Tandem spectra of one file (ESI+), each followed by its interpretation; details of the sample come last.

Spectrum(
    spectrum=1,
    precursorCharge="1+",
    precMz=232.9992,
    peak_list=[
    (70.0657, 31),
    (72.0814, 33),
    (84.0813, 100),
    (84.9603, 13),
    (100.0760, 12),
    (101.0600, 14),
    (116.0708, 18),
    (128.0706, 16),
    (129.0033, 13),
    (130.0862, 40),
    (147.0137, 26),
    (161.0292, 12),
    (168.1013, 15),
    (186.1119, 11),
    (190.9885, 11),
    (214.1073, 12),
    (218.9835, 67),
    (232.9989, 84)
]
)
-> Mass differences fit C2H2O to 190.9885. No formula scored well. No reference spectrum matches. It comes off at 0.3 min.

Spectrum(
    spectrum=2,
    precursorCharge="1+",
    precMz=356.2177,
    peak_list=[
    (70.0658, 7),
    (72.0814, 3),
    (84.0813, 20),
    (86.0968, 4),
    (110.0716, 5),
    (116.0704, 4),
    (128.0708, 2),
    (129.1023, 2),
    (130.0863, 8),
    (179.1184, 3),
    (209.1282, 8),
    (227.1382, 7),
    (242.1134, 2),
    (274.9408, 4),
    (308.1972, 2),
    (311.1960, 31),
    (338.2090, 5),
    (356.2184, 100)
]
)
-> Likely formula C17H29N3O5 ([M+H]+, ion C17H30N3O5+). Likely class: Carboxylic acids and derivatives. Confidence 0.77. It comes off at 0.3 min.
Assigned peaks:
- 70.0658 C4H8N+
- 72.0814 C4H10N+
- 84.0813 C5H10N+
- 86.0968 C5H12N+
- 110.0716 C5H8N3+
- 116.0704 C5H10NO2+
- 128.0708 C6H10NO2+
- 129.1023 C6H13N2O+
- 130.0863 C6H12NO2+
- 179.1184 C10H15N2O+
- 209.1282 C11H17N2O2+
- 242.1134 C10H16N3O4+
- 308.1972 C16H26N3O3+ (CH4O2 lost)
- 311.1960 C16H27N2O4+ (CH3NO lost)
- 338.2090 C17H28N3O4+ (H2O lost)
- 356.2184 C17H30N3O5+ precursor
Structure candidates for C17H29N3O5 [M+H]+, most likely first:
- NC(CCCCN=C1CNCC(CC=CCC(=O)O)C1CO)C(=O)O (in silico): 15%
- something else: 85%

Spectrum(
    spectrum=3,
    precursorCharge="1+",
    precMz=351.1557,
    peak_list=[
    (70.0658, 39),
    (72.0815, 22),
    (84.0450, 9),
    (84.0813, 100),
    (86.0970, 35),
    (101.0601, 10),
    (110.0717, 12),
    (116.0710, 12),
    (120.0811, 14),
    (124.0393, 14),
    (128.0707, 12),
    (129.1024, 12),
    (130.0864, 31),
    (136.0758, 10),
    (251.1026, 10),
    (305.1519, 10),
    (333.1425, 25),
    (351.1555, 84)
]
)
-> Ion formula probably C17H23N2O6+. Confidence 0.50. It comes off at 0.6 min.
Assigned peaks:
- 70.0658 C4H8N+
- 72.0815 C4H10N+
- 84.0450 C4H6NO+
- 84.0813 C5H10N+
- 86.0970 C5H12N+
- 101.0601 C5H9O2+
- 116.0710 C5H10NO2+
- 120.0811 C8H10N+
- 124.0393 C6H6NO2+
- 128.0707 C6H10NO2+
- 129.1024 C6H13N2O+
- 130.0864 C6H12NO2+
- 136.0758 C8H10NO+
- 251.1026 C12H15N2O4+
- 351.1555 C17H23N2O6+ precursor

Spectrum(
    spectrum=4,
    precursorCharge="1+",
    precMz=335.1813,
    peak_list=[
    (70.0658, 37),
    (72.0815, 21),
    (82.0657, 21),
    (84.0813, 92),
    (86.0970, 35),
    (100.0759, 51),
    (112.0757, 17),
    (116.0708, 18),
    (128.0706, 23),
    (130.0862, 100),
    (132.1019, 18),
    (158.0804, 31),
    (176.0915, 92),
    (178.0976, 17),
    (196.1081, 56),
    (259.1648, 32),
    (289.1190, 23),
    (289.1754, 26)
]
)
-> Mass differences fit C8H13NO5 to 132.1019. Ranked ion formulas (unconfirmed): C14H27N2O7+ (77% of fragment height). The first would be C14H26N2O7 as [M+H]+. Assuming C14H27N2O7+: main product ions: 289.1754 C13H25N2O5+, 259.1648 C12H23N2O4+, 176.0915 C7H14NO4+, 132.1019 C6H14NO2+, 130.0862 C6H12NO2+, 128.0706 C6H10NO2+, 116.0708 C5H10NO2+, 112.0757 C6H10NO+, 100.0759 C5H10NO+, 86.0970 C5H12N+, 84.0813 C5H10N+, 82.0657 C5H8N+, 72.0815 C4H10N+, 70.0658 C4H8N+. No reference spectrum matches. It comes off at 0.7 min.

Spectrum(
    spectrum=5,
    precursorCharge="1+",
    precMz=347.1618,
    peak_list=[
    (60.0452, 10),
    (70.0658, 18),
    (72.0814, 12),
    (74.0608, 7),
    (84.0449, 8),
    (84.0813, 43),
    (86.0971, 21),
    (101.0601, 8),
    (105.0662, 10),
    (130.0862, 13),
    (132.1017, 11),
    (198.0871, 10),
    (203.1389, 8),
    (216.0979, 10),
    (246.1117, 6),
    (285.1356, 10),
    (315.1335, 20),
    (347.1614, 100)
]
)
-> By mass alone: 105.0662 C3H9N2O2+, 101.0601 C5H9O2+, 86.0971 C5H12N+, 84.0813 C5H10N+, 84.0449 C4H6NO+, 74.0608 C3H8NO+, 72.0814 C4H10N+, 70.0658 C4H8N+, 60.0452 C2H6NO+. Possible markers: 86.0971 (leucine or isoleucine immonium), 84.0813 (lysine or pipecolate immonium), 84.0449 (glutamate or glutamine fragment). No formula scored well. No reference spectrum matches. It comes off at 0.7 min.

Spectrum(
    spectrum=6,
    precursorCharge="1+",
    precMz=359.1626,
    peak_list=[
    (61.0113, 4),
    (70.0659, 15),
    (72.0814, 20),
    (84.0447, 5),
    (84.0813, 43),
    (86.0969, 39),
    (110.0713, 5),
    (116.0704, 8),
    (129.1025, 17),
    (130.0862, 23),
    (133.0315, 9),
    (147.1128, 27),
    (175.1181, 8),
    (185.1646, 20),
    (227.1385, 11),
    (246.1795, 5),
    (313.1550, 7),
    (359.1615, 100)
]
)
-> By mass alone: 147.1128 C6H15N2O2+, 129.1025 C6H13N2O+, 116.0704 C5H10NO2+, 110.0713 C5H8N3+, 86.0969 C5H12N+, 84.0813 C5H10N+, 84.0447 C4H6NO+, 72.0814 C4H10N+, 70.0659 C4H8N+. Possible markers: 86.0969 (leucine or isoleucine immonium), 84.0813 (lysine or pipecolate immonium), 70.0659 (proline immonium). Ranked ion formulas (unconfirmed): C16H27N2O5S+ (83% of fragment height). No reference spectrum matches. It comes off at 0.7 min.

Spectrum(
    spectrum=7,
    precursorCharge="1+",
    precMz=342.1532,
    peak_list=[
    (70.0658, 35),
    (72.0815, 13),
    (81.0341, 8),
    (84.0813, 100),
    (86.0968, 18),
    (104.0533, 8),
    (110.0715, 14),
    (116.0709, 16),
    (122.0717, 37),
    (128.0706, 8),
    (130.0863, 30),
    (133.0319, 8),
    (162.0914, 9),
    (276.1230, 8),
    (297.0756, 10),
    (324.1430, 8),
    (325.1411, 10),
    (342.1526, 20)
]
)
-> By mass alone: 130.0863 C6H12NO2+, 128.0706 C6H10NO2+, 116.0709 C5H10NO2+, 110.0715 C5H8N3+, 86.0968 C5H12N+, 84.0813 C5H10N+, 81.0341 C5H5O+, 72.0815 C4H10N+, 70.0658 C4H8N+. Possible markers: 86.0968 (leucine or isoleucine immonium), 84.0813 (lysine or pipecolate immonium), 70.0658 (proline immonium). No formula scored well. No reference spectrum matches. It comes off at 0.8 min.

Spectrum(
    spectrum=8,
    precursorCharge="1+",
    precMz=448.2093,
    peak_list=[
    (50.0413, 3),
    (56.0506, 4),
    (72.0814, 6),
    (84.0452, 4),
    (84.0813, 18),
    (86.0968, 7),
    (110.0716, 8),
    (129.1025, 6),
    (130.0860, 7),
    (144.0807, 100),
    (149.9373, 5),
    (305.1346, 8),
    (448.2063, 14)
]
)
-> By mass alone: 144.0807 C10H10N+, 129.1025 C6H13N2O+, 110.0716 C5H8N3+, 86.0968 C5H12N+, 84.0813 C5H10N+, 72.0814 C4H10N+. Possible markers: 84.0813 (lysine or pipecolate immonium). No formula scored well. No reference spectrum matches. It comes off at 0.8 min.

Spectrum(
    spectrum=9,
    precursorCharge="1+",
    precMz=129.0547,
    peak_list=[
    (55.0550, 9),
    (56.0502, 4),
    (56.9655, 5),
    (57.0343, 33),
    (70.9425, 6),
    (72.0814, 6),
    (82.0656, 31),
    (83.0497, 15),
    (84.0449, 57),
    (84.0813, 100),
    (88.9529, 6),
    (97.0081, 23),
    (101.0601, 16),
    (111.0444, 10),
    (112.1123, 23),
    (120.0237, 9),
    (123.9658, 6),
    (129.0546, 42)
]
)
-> Mass differences fit CO to 101.0601, CH2O2 to 83.0497. By mass alone: 111.0444 C6H7O2+, 101.0601 C5H9O2+, 84.0449 C4H6NO+, 83.0497 C5H7O+, 57.0343 C3H5O+, 55.0550 C4H7+. Possible markers: 84.0449 (glutamate or glutamine fragment). No formula scored well. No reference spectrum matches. It comes off at 0.8 min.

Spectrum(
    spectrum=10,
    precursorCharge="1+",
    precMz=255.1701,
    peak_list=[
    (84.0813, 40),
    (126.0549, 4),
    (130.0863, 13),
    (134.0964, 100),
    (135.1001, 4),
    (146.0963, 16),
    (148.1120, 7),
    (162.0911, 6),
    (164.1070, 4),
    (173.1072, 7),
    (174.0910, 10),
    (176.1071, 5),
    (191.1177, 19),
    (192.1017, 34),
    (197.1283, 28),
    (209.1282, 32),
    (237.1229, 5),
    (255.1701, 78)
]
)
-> Likely formula C13H22N2O3 ([M+H]+, ion C13H23N2O3+). This scan alone may not settle the call. Confidence 0.71. It comes off at 0.8 min.
Assigned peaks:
- 84.0813 C5H10N+
- 126.0549 C6H8NO2+
- 130.0863 C6H12NO2+
- 134.0964 C9H12N+
- 146.0963 C10H12N+
- 148.1120 C10H14N+
- 162.0911 C10H12NO+ (C3H11NO2 lost)
- 173.1072 C11H13N2+ (C2H10O3 lost)
- 174.0910 C11H12NO+ (C2H11NO2 lost)
- 176.1071 C11H14NO+ (C2H9NO2 lost)
- 191.1177 C11H15N2O+ (C2H8O2 lost)
- 192.1017 C11H14NO2+ (C2H9NO lost)
- 197.1283 C10H17N2O2+ (C3H6O lost)
- 209.1282 C11H17N2O2+ (C2H6O lost)
- 255.1701 C13H23N2O3+ precursor

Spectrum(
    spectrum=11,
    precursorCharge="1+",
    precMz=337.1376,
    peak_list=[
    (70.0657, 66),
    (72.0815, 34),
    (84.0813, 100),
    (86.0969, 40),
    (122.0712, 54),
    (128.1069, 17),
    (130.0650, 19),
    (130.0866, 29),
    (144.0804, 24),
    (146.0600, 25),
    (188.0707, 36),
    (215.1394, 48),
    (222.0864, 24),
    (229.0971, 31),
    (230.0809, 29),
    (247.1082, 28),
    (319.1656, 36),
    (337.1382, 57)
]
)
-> By mass alone: 144.0804 C10H10N+, 130.0866 C6H12NO2+, 130.0650 C9H8N+, 122.0712 C6H8N3+, 86.0969 C5H12N+, 84.0813 C5H10N+, 72.0815 C4H10N+, 70.0657 C4H8N+. Possible markers: 130.0650 (indole methylene), 86.0969 (leucine or isoleucine immonium), 84.0813 (lysine or pipecolate immonium). No formula scored well. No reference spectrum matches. It comes off at 0.8 min.

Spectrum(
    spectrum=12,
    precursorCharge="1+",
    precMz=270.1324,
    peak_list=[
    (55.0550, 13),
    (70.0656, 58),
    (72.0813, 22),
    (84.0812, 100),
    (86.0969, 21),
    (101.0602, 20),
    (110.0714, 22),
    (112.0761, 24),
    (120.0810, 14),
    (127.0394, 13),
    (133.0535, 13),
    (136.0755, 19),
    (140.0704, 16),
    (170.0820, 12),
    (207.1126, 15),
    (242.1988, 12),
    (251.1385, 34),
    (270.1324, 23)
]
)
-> By mass alone: 127.0394 C6H7O3+, 120.0810 C8H10N+, 112.0761 C6H10NO+, 110.0714 C5H8N3+, 101.0602 C5H9O2+, 86.0969 C5H12N+, 84.0812 C5H10N+, 72.0813 C4H10N+, 70.0656 C4H8N+, 55.0550 C4H7+. Possible markers: 110.0714 (histidine immonium), 86.0969 (leucine or isoleucine immonium), 84.0812 (lysine or pipecolate immonium). No formula scored well. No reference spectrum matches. It comes off at 0.9 min.

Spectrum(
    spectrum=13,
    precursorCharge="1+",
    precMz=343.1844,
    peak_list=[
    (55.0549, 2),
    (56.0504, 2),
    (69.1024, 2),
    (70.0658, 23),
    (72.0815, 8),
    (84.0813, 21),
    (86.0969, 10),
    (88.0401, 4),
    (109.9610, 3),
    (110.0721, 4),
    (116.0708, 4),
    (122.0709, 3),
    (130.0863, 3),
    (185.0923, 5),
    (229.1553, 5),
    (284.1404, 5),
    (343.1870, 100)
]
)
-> By mass alone: 130.0863 C6H12NO2+, 122.0709 C6H8N3+, 116.0708 C5H10NO2+, 88.0401 C3H6NO2+, 86.0969 C5H12N+, 84.0813 C5H10N+, 72.0815 C4H10N+, 70.0658 C4H8N+, 55.0549 C4H7+. Possible markers: 86.0969 (leucine or isoleucine immonium), 84.0813 (lysine or pipecolate immonium), 70.0658 (proline immonium). Ranked ion formulas (unconfirmed): C16H27N2O6+ (77% of fragment height). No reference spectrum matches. It comes off at 0.9 min.

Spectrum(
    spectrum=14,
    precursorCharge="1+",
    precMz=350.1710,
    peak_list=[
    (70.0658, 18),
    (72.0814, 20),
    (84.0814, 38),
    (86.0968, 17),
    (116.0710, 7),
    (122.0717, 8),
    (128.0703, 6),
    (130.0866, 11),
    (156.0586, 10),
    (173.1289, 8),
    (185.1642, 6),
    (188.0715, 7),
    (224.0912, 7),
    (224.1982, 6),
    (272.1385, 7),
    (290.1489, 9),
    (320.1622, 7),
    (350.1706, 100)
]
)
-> Mass differences fit CH2O to 320.1622. By mass alone: 173.1289 C8H17N2O2+, 130.0866 C6H12NO2+, 122.0717 C6H8N3+, 116.0710 C5H10NO2+, 86.0968 C5H12N+, 84.0814 C5H10N+, 72.0814 C4H10N+, 70.0658 C4H8N+. Possible markers: 86.0968 (leucine or isoleucine immonium), 84.0814 (lysine or pipecolate immonium), 70.0658 (proline immonium). Ranked ion formulas (unconfirmed): C17H24N3O5+ (66% of fragment height). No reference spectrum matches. It comes off at 0.9 min.

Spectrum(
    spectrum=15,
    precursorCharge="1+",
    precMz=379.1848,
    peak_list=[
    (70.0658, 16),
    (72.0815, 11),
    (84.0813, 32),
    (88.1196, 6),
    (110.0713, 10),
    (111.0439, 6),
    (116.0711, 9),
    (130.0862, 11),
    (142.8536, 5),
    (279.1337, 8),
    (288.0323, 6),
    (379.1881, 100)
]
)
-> By mass alone: 130.0862 C6H12NO2+, 116.0711 C5H10NO2+, 110.0713 C5H8N3+, 84.0813 C5H10N+, 72.0815 C4H10N+, 70.0658 C4H8N+. Possible markers: 110.0713 (histidine immonium), 84.0813 (lysine or pipecolate immonium), 70.0658 (proline immonium). Ranked ion formulas (unconfirmed): C19H27N2O6+ (70% of fragment height). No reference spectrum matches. It comes off at 1.0 min.

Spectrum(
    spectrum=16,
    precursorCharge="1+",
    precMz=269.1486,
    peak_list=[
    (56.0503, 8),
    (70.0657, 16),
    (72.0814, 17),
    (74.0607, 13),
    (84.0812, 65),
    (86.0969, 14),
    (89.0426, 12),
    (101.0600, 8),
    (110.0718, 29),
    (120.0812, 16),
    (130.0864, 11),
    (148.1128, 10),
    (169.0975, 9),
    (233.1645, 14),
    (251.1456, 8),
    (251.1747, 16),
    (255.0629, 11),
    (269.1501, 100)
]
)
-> By mass alone: 169.0975 C8H13N2O2+, 148.1128 C10H14N+, 130.0864 C6H12NO2+, 120.0812 C8H10N+, 101.0600 C5H9O2+, 86.0969 C5H12N+, 84.0812 C5H10N+, 74.0607 C3H8NO+, 72.0814 C4H10N+, 70.0657 C4H8N+, 56.0503 C3H6N+. Possible markers: 120.0812 (phenylalanine immonium), 86.0969 (leucine or isoleucine immonium), 84.0812 (lysine or pipecolate immonium). No formula scored well. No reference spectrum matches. It comes off at 1.0 min.

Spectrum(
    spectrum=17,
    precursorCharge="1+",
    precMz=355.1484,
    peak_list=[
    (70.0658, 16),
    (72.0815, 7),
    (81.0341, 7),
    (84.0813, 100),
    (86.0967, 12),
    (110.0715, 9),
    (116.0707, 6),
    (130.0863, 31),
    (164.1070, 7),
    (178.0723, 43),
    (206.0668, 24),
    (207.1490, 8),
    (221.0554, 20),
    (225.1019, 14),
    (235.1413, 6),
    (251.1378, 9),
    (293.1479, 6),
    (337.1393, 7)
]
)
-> By mass alone: 130.0863 C6H12NO2+, 116.0707 C5H10NO2+, 110.0715 C5H8N3+, 86.0967 C5H12N+, 84.0813 C5H10N+, 81.0341 C5H5O+, 72.0815 C4H10N+, 70.0658 C4H8N+. Possible markers: 84.0813 (lysine or pipecolate immonium), 70.0658 (proline immonium). Ranked ion formulas (unconfirmed): C10H24N6O6P+ (97% of fragment height). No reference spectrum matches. It comes off at 1.0 min.

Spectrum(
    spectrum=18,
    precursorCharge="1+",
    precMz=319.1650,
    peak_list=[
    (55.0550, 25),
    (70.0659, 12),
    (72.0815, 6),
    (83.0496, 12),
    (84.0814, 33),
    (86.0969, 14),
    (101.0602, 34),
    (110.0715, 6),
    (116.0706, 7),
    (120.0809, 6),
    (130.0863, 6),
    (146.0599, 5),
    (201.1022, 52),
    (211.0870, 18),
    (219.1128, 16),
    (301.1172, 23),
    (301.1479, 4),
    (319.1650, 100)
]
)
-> Ion formula probably C17H23N2O4+. This spectrum alone may not be enough to confirm it. Confidence 0.53. It comes off at 1.0 min.
Assigned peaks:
- 55.0550 C4H7+
- 70.0659 C4H8N+
- 72.0815 C4H10N+
- 83.0496 C5H7O+
- 84.0814 C5H10N+
- 86.0969 C5H12N+
- 101.0602 C5H9O2+
- 116.0706 C5H10NO2+
- 120.0809 C8H10N+
- 130.0863 C6H12NO2+
- 146.0599 C9H8NO+
- 201.1022 C12H13N2O+
- 219.1128 C12H15N2O2+
- 319.1650 C17H23N2O4+ precursor

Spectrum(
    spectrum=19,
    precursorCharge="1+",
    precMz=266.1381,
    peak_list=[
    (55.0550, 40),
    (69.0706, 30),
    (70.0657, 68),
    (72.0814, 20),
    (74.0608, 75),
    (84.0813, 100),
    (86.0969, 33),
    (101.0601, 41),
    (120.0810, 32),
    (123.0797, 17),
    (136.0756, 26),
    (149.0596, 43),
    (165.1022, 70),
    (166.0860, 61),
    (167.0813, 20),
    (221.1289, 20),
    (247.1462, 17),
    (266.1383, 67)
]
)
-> Ion formula probably C14H20NO4+. Confidence 0.81. It comes off at 1.0 min.
Assigned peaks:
- 55.0550 C4H7+
- 69.0706 C5H9+
- 70.0657 C4H8N+
- 72.0814 C4H10N+
- 74.0608 C3H8NO+
- 84.0813 C5H10N+
- 86.0969 C5H12N+
- 101.0601 C5H9O2+
- 120.0810 C8H10N+
- 123.0797 C8H11O+
- 136.0756 C8H10NO+
- 149.0596 C9H9O2+
- 166.0860 C9H12NO2+
- 266.1383 C14H20NO4+ precursor

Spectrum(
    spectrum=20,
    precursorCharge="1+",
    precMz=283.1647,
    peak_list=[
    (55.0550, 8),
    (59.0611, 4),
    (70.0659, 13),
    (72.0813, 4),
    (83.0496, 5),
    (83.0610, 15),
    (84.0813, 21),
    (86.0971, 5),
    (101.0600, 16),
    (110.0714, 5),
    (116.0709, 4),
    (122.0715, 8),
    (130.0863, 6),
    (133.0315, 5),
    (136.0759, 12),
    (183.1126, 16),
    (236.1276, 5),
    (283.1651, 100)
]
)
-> Ion formula probably C14H23N2O4+. This ion alone may not settle the call. Confidence 0.73. It comes off at 1.0 min.
Assigned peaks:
- 55.0550 C4H7+
- 59.0611 C2H7N2+
- 70.0659 C4H8N+
- 72.0813 C4H10N+
- 83.0496 C5H7O+
- 83.0610 C4H7N2+
- 84.0813 C5H10N+
- 86.0971 C5H12N+
- 101.0600 C5H9O2+
- 116.0709 C5H10NO2+
- 130.0863 C6H12NO2+
- 136.0759 C8H10NO+
- 183.1126 C9H15N2O2+
- 236.1276 C13H18NO3+ (CH5NO lost)
- 283.1651 C14H23N2O4+ precursor

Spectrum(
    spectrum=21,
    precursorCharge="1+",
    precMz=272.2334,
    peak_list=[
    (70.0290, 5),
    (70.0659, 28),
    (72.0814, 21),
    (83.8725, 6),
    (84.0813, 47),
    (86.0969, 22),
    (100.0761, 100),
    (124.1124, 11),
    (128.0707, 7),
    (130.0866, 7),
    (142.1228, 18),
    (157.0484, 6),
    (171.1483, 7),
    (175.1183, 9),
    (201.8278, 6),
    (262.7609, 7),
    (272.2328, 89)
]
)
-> Likely formula C14H29N3O2 ([M+H]+, ion C14H30N3O2+). Confidence 0.86. It comes off at 1.2 min.
Assigned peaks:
- 70.0290 C3H4NO+
- 70.0659 C4H8N+
- 72.0814 C4H10N+
- 84.0813 C5H10N+
- 86.0969 C5H12N+
- 100.0761 C5H10NO+
- 124.1124 C8H14N+
- 128.0707 C6H10NO2+
- 130.0866 C6H12NO2+
- 142.1228 C8H16NO+
- 272.2328 C14H30N3O2+ precursor

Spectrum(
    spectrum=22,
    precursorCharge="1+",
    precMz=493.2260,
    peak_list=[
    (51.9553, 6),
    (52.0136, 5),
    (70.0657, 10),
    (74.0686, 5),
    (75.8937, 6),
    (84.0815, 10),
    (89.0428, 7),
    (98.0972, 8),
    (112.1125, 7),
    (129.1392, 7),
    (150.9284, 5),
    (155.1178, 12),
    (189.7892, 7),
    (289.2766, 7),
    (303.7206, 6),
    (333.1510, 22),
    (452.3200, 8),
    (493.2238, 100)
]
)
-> By mass alone: 129.1392 C7H17N2+, 112.1125 C7H14N+, 98.0972 C6H12N+, 84.0815 C5H10N+, 70.0657 C4H8N+. Possible markers: 84.0815 (lysine or pipecolate immonium), 70.0657 (proline immonium). No formula scored well. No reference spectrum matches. It comes off at 1.3 min.

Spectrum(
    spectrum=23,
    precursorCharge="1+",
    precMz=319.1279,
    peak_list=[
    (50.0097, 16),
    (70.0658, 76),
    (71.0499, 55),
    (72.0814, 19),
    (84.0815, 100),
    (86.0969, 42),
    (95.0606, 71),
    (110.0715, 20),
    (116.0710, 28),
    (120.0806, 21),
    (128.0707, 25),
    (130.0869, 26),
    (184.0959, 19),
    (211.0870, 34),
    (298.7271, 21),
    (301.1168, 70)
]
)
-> Ranked ion formulas (unconfirmed): C16H19N2O5+ (73% of fragment height). The first would be C16H18N2O5 as [M+H]+. Assuming C16H19N2O5+: main product ions: 211.0870 C13H11N2O+, 130.0869 C6H12NO2+, 128.0707 C6H10NO2+, 120.0806 C8H10N+, 116.0710 C5H10NO2+, 95.0606 C5H7N2+, 86.0969 C5H12N+, 84.0815 C5H10N+, 72.0814 C4H10N+, 71.0499 C4H7O+, 70.0658 C4H8N+. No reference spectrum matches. It comes off at 1.3 min.

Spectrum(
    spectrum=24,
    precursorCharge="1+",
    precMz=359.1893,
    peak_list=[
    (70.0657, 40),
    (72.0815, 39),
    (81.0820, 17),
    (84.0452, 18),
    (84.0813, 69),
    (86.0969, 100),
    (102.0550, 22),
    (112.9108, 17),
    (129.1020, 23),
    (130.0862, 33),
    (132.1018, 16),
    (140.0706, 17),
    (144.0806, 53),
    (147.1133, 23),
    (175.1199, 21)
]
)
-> By mass alone: 147.1133 C6H15N2O2+, 144.0806 C10H10N+, 140.0706 C7H10NO2+, 102.0550 C4H8NO2+, 86.0969 C5H12N+, 84.0813 C5H10N+, 84.0452 C4H6NO+, 72.0815 C4H10N+, 70.0657 C4H8N+. Possible markers: 86.0969 (leucine or isoleucine immonium), 84.0813 (lysine or pipecolate immonium), 84.0452 (glutamate or glutamine fragment). No formula scored well. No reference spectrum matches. It comes off at 1.3 min.

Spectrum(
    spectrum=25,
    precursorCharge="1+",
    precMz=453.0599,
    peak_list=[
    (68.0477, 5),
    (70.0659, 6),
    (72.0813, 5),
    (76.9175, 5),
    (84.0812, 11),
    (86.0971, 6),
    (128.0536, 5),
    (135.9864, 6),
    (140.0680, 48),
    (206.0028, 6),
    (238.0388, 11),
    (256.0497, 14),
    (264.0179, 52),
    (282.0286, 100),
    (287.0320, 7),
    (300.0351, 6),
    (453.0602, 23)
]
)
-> By mass alone: 86.0971 C5H12N+, 84.0812 C5H10N+, 72.0813 C4H10N+, 70.0659 C4H8N+. No formula scored well. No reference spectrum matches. It comes off at 1.5 min.

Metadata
Organism or sample type: Rattus norvegicus
Mass spectrometer: Q Exactive
Treatment: control diet
Method: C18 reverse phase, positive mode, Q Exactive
Time: time point 1
Extract: methanol-water methanol-water (1:1)
Latitude and longitude as deposited: 42.06 N, 87.67 W
Material: feces
Strain: Sprague Dawley
Title: ONR Primary - Stool and Plasma
